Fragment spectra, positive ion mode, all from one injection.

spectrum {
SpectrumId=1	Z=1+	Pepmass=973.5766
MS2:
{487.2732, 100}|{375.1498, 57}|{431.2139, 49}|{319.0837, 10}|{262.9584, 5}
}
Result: Ion formula probably C58H87O8P2+. A better scan would help confirm this. Retention time: 832 s.

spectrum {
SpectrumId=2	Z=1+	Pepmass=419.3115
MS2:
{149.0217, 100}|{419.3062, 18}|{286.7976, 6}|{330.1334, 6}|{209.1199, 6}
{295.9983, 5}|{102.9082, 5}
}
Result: Ion C26H43O4+, likely [M+H]+ of C26H42O4; structure open. Likely class: Benzene and substituted derivatives. Estimated probability 0.86. Retention time: 941 s.
Structure candidates for C26H42O4 [M+H]+, most likely first: Diisononyl phthalate, CC(C)CCCCCCOC(=O)c1ccccc1C(=O)OCCCCCCC(C)C (0.16); Octyl decyl phthalate, CCCCCCCCCCOC(=O)c1ccccc1C(=O)OCCCCCCCC (0.04); not listed (0.80)

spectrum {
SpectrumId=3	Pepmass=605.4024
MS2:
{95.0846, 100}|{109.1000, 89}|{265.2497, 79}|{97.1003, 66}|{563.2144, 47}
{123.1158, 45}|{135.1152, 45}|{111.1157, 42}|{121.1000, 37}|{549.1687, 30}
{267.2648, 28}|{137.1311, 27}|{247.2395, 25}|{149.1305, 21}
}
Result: Fragments with one fitting formula: 109.1000 C8H13+, 97.1003 C7H13+, 95.0846 C7H11+. Retention time: 888 s.

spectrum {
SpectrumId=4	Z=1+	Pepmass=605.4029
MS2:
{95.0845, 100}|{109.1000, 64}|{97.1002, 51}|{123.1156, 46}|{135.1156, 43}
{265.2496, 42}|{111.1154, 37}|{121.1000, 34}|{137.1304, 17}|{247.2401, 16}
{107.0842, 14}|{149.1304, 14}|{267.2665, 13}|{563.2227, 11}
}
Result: Fragments with one fitting formula: 109.1000 C8H13+, 97.1002 C7H13+, 95.0845 C7H11+. Retention time: 951 s.

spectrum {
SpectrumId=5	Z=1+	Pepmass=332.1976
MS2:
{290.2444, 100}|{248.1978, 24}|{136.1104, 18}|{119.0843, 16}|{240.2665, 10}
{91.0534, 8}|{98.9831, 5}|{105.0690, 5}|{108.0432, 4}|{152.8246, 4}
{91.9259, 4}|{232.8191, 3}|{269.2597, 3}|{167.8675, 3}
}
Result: Fragments with one fitting formula: 136.1104 C9H14N+, 119.0843 C9H11+, 91.0534 C7H7+. Retention time: 915 s.

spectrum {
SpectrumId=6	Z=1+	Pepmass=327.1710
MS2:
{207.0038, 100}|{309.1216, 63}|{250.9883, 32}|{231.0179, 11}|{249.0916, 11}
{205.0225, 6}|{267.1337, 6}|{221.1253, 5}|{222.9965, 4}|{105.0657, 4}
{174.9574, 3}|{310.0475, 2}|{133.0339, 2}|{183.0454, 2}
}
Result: Ion formula probably C24H23O+. A better scan would help confirm this. Some main peaks are unassigned, so the spectrum may be mixed. Retention time: 1035 s.

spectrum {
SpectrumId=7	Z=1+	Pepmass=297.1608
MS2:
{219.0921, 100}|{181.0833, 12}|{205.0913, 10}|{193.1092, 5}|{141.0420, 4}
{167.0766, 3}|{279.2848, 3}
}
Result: Composition C23H21+; not identified further. A better scan would help confirm this. Some main peaks are unassigned, so the spectrum may be mixed. Retention time: 911 s.

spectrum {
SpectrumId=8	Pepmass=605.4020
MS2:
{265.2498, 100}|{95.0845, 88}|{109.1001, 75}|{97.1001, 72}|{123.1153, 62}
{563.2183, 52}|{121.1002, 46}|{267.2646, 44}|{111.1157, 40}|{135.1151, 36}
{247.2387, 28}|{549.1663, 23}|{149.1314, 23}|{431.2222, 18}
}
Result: Tentative formulas, best first: C32H61O8S+ (67% of fragment height). If right, neutral C32H60O8S, [M+H]+. Assuming C32H61O8S+: assigned ions: 265.2498 C18H33O+, 123.1153 C9H15+, 121.1002 C9H13+, 109.1001 C8H13+, 97.1001 C7H13+, 95.0845 C7H11+. Retention time: 827 s.

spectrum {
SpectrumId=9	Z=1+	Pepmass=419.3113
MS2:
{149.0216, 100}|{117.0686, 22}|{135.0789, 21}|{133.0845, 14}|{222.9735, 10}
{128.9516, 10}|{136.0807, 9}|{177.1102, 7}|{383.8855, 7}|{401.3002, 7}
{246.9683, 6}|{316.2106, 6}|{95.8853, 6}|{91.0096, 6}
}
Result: Peaks explained: 149.0216 C8H5O3+, 135.0789 C9H11O+, 117.0686 C9H9+. Ion formula probably C26H43O4+. Likely class: Benzene and substituted derivatives. Estimated probability 0.87. Retention time: 1027 s.

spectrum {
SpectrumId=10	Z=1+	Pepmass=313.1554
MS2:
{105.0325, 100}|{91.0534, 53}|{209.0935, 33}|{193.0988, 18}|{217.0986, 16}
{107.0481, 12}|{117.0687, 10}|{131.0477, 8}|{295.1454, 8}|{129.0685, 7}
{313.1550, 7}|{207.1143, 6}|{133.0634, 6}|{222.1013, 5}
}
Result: Main product ions: 209.0935 C15H13O+, 193.0988 C15H13+, 105.0325 C7H5O+, 91.0534 C7H7+. Ion C23H21O+, likely [M+H]+ of C23H20O; structure open. Estimated probability 0.86. Retention time: 953 s.
Structure candidates for C23H20O [M+H]+, most likely first: 1,3,5-triphenylpent-2-en-1-one, O=C(C=C(CCc1ccccc1)c1ccccc1)c1ccccc1 (0.18); 2-benzyl-1,4-diphenylbut-3-en-1-one, O=C(c1ccccc1)C(C=Cc1ccccc1)Cc1ccccc1 (0.08); [(2R,3R)-2,3-diphenylcyclobutyl]-phenylmethanone, O=C(c1ccccc1)C1CC(c2ccccc2)C1c1ccccc1 (0.03); not listed (0.71)

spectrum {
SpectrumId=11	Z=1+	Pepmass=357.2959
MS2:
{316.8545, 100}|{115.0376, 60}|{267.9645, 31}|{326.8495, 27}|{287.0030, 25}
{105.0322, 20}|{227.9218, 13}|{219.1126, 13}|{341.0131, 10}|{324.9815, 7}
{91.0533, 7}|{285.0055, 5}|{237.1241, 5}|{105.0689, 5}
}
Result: Peaks explained: 115.0376 C5H7O3+, 105.0689 C8H9+, 105.0322 C7H5O+, 91.0533 C7H7+. Ion formula probably C21H41O4+. Retention time: 933 s.

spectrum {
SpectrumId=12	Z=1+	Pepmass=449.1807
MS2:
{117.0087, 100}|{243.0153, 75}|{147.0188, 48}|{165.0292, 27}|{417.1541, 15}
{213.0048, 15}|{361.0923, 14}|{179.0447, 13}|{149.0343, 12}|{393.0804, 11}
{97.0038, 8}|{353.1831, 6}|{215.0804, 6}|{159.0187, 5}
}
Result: Neutral losses: CH4O to 417.1541. Assigned ions: 243.0153 C6H13O6P2+, 147.0188 C5H8O3P+. Ion formula probably C20H35O7P2+. Estimated probability 0.58. Retention time: 945 s.

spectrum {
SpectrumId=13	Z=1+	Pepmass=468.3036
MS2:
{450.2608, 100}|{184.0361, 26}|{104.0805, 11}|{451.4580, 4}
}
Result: Composition C22H47NO7P+; not identified further. A better scan would help confirm this. Some main peaks are unassigned, so the spectrum may be mixed. Retention time: 872 s.

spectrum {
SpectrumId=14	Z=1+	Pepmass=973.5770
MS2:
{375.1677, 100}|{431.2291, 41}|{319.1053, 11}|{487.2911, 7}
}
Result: Fragment formulas: 431.2291 C25H36O4P+, 375.1677 C21H28O4P+, 319.1053 C17H20O4P+. Ion formula probably C58H87O8P2+. Estimated probability 0.83. Retention time: 956 s.
Structure candidates for C29H43O4P [2M+H]+, most likely first: CC(C)(C)c1cc2c(c(C(C)(C)C)c1)OP(=O)(O)Oc1c(cc(C(C)(C)C)cc1C(C)(C)C)C2 (0.30); not listed (0.70)

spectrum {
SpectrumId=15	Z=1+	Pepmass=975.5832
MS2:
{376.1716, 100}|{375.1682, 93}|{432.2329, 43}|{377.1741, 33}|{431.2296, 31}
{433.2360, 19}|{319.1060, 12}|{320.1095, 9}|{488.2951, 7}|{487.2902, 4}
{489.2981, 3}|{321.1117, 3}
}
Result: Ion formula probably C58H87O8P2+. What was isolated is the M+2 isotope of that ion. Retention time: 960 s.

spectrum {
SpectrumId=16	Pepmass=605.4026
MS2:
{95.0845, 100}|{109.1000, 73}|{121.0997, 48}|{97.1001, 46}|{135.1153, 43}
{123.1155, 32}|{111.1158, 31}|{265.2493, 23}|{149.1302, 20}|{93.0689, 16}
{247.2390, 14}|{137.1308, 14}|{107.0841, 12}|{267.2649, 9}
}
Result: Fragments with one fitting formula: 121.0997 C9H13+, 109.1000 C8H13+, 95.0845 C7H11+. Tentative formulas, best first: C32H61O8S+ (83% of fragment height). Retention time: 1020 s.

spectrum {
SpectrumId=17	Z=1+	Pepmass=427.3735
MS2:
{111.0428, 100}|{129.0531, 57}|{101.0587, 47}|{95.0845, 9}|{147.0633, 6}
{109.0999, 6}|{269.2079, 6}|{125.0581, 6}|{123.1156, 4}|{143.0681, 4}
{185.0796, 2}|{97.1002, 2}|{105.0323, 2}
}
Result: Fragment formulas: 129.0531 C6H9O3+, 111.0428 C6H7O2+. Ion C26H51O4+, likely [M+H]+ of C26H50O4; structure open. Likely class: Fatty Acyls. Estimated probability 0.98. Retention time: 1030 s.
Structure candidates for C26H50O4 [M+H]+, most likely first: bis(8-methylnonyl) hexanedioate, CC(C)CCCCCCCOC(=O)CCCCC(=O)OCCCCCCCC(C)C (0.21); didecyl hexanedioate, CCCCCCCCCCOC(=O)CCCCC(=O)OCCCCCCCCCC (0.08); bis(5-methyl-2-propan-2-ylhexyl) hexanedioate, CC(C)CCC(COC(=O)CCCCC(=O)OCC(CCC(C)C)C(C)C)C(C)C (0.03); not listed (0.68)

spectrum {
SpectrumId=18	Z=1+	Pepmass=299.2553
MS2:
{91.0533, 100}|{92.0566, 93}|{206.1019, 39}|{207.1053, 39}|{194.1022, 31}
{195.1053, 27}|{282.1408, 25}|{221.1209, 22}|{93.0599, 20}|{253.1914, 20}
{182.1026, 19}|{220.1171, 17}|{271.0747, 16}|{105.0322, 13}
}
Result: Ion formula probably C18H35O3+. Another ion of the same compound would help confirm this. Some main peaks are unassigned, so the spectrum may be mixed. Retention time: 923 s.

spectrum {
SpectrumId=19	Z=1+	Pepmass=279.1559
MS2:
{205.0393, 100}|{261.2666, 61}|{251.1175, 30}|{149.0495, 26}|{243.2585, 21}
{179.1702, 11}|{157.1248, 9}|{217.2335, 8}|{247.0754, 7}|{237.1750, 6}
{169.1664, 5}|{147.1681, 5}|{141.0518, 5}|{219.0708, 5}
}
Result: Ion formula probably C16H23O4+. A better scan would help confirm this. Some main peaks are unassigned, so the spectrum may be mixed. Retention time: 824 s.

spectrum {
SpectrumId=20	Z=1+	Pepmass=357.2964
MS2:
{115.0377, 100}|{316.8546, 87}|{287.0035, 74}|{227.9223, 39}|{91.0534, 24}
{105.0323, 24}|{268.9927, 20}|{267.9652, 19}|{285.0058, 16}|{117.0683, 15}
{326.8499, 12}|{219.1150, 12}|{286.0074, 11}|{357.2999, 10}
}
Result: Assigned ions: 115.0377 C5H7O3+, 105.0323 C7H5O+, 91.0534 C7H7+. Ion formula probably C21H41O4+. Retention time: 1004 s.

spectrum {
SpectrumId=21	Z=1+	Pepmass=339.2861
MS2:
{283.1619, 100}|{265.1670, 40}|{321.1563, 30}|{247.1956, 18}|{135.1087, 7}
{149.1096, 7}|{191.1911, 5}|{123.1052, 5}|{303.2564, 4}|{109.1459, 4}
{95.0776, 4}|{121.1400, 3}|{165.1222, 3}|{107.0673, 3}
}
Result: Composition C21H39O3+; not identified further. A better scan would help confirm this. Some main peaks are unassigned, so the spectrum may be mixed. Retention time: 1002 s.

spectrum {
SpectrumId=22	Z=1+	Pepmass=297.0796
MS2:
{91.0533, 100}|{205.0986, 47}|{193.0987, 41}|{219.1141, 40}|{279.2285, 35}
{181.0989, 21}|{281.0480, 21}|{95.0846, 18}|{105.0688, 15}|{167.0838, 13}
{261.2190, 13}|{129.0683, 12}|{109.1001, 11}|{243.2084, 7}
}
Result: Fragments with one fitting formula: 105.0688 C8H9+, 95.0846 C7H11+, 91.0533 C7H7+. Retention time: 1002 s.

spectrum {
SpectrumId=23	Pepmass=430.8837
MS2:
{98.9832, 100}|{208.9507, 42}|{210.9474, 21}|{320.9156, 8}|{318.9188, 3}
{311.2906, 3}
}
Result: Reads as inorganic or metal-containing ion. Estimated probability 0.80. Retention time: 1042 s.

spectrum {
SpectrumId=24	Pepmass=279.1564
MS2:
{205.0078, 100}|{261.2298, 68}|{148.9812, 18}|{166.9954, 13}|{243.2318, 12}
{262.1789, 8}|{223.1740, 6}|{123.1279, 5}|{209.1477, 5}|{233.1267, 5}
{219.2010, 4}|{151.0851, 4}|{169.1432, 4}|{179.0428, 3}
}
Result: Composition C16H23O4+; not identified further. A better scan would help confirm this. Some main peaks are unassigned, so the spectrum may be mixed. Retention time: 1029 s.

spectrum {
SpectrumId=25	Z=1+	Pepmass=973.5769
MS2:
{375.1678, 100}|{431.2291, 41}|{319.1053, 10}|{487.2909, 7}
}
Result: Fragment formulas: 431.2291 C25H36O4P+, 375.1678 C21H28O4P+, 319.1053 C17H20O4P+. Ion formula probably C58H87O8P2+. Estimated probability 0.83. Retention time: 893 s.
Structure candidates for C29H43O4P [2M+H]+, most likely first: CC(C)(C)c1cc2c(c(C(C)(C)C)c1)OP(=O)(O)Oc1c(cc(C(C)(C)C)cc1C(C)(C)C)C2 (0.30); not listed (0.70)

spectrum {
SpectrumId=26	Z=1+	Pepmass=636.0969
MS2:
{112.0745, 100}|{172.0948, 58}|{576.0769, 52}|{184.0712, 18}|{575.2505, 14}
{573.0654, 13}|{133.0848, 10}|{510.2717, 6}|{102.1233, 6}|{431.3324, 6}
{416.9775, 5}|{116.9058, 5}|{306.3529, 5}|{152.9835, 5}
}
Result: Fragments with one fitting formula: 172.0948 C8H14NO3+, 133.0848 C6H13O3+, 112.0745 C6H10NO+. Tentative formulas, best first: C22H31NNaO15S2+ (67% of fragment height). Retention time: 1048 s.

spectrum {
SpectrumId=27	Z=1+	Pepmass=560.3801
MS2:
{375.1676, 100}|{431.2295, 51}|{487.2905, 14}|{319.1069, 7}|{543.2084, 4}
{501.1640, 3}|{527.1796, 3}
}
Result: Tentative formulas, best first: C33H55NO4P+ (61% of fragment height). Retention time: 879 s.

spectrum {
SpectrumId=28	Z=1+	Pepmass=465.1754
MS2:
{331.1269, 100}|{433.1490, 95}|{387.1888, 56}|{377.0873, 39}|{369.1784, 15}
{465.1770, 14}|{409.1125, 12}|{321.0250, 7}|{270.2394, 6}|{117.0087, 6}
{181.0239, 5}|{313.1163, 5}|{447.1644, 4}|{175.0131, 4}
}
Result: Neutral losses: CH4O to 433.1490, C4H8 to 409.1125. Tentative formulas, best first: C20H35O8P2+ (96% of fragment height). If right, neutral C20H34O8P2, [M+H]+. Retention time: 1003 s.

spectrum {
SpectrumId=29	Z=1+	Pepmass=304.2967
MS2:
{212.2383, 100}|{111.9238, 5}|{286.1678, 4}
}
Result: Ion formula probably C21H38N+. Retention time: 851 s.

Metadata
Organism: Homo sapiens
Mass spectrometer: LTQ Orbitrap Velos
Strain: Calu-3
Time: 24 h
Treatment: pandemic H1N1 influenza virus (Cal04)
Extract: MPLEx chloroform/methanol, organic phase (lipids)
Material: cultured lung cells, lipid extract
Method: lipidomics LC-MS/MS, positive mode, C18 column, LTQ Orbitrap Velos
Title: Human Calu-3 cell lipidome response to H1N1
Keywords: omics, lipidomics, H7N9
